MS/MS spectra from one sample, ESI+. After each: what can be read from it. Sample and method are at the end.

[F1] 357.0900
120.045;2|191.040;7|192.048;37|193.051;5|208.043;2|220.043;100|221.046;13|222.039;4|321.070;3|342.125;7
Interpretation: Best ion formula, uncertain: C18H17N2O4S+. Eluted at 1151 s.
Assigned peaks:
  192.048 C10H10NOS+
  220.043 C11H10NO2S+

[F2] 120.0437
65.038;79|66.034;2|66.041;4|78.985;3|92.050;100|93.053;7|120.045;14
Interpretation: [M+H-H2O]+ of C7H7NO2; probably 2-Aminobenzoic acid, Nc1ccccc1C(=O)O or a near isomer. Eluted at 1155 s.
Assigned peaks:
  65.038 C5H5+
  92.050 C6H6N+
  120.045 precursor
Possible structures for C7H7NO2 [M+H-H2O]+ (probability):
  2-Aminobenzoic acid, Nc1ccccc1C(=O)O 0.47
  none of these 0.53

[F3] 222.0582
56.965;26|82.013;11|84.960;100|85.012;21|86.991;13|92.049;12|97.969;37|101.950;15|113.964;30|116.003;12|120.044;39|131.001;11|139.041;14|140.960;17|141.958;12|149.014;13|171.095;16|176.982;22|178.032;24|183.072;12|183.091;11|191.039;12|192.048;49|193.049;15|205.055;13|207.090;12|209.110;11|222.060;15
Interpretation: Best ion formula, uncertain: C11H12NO2S+. The call may need more than this one scan. Some main peaks are unassigned, so the spectrum may be mixed. Eluted at 1164 s.

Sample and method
Species: Pseudomonas protegens
Mass spectrometer: maXis
Preparation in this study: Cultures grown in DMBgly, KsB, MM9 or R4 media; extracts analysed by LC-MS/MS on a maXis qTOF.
Strain: Pf5
Medium: DMBgly
Dataset: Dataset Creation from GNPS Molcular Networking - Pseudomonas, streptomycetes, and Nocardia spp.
